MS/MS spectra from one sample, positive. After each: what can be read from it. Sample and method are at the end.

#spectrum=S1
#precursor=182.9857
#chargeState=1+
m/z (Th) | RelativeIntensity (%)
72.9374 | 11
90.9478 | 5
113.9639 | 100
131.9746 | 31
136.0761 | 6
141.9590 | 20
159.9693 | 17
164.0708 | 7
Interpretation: Reads as inorganic or metal-containing ion. Confidence 0.80. It comes off at 2.7 min.

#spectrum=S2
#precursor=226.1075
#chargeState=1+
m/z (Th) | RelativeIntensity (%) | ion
90.9767 | 18 | 
91.8879 | 5 | 
91.8908 | 5 | 
100.1122 | 64 | 
105.0701 | 6 | C8H9+
124.0760 | 4 | C7H10NO+
163.9405 | 5 | 
166.0865 | 100 | C9H12NO2+
167.0707 | 5 | C9H11O3+
167.0900 | 10 | 
184.0973 | 6 | C9H14NO3+
208.0977 | 5 | C11H14NO3+
209.1652 | 17 | 
226.1077 | 7 | precursor
Interpretation: C11H16NO4+; most likely C11H15NO4 as [M+H]+. No structure assigned. Confidence 0.81. It comes off at 2.8 min.

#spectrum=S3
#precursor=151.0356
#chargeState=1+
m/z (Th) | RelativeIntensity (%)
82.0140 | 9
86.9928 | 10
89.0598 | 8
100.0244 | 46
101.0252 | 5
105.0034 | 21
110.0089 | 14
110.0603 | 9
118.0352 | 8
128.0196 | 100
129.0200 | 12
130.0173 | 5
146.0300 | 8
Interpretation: Likely magnesium adduct ion: MgC5H7N2O2+. Confidence 0.79. It comes off at 2.7 min.

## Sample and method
Source: Homo sapiens
Instrument: Q Exactive
Preparation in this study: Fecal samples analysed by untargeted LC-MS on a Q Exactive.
Clinical group: inflammatory bowel disease
Material: feces
Dataset: IBD Stool Samples Metabolomics
Keywords: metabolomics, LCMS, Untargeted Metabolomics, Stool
